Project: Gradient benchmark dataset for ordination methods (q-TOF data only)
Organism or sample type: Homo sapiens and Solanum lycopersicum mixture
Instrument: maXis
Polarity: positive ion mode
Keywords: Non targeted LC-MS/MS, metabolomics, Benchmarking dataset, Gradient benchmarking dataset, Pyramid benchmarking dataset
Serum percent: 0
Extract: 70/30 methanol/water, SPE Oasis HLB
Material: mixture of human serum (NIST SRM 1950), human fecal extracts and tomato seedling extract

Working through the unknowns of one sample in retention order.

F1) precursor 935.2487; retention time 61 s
ABUNDANT (>40%): 303.049 [C15H11O7+]. LESS ABUNDANT (10-40%): 304.057 365.077 [C24H13O4+] 630.136 631.093 649.107. LOW ABUNDANCE (<10%): 85.026 147.066 [C6H11O4+] 201.007 219.017 237.029 239.028 348.073 503.052 521.046 630.644 631.639 650.111 667.110 [C28H27O19+] 668.131.
-> Tentative composition C42H47O24+. Class: Flavonoids.

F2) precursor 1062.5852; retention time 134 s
ABUNDANT (>40%): 396.324 [C27H42NO+] 414.339 [C27H44NO2+] 576.395. LESS ABUNDANT (10-40%): 127.038 [C6H7O3+] 145.047 156.100 [C8H14NO2+] 163.059 [C6H11O5+] 241.076 253.191 271.211 272.209 279.208 [C21H27+] 325.113 [C12H21O10+] 397.336 415.345 577.389 622.013 900.513 1028.508. LOW ABUNDANCE (<10%): 284.130 [C17H18NO3+] 572.363 900.569 [C47H82NO15+].
-> Tentative composition C52H88NO21+.

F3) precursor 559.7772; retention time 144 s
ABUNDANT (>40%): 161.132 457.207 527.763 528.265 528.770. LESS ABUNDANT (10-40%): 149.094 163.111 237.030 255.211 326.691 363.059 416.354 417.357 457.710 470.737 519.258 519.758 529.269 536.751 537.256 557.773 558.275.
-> Tentative composition C12H14Br3NNaO4S2+. Much of the strong signal is not assigned to this ion.
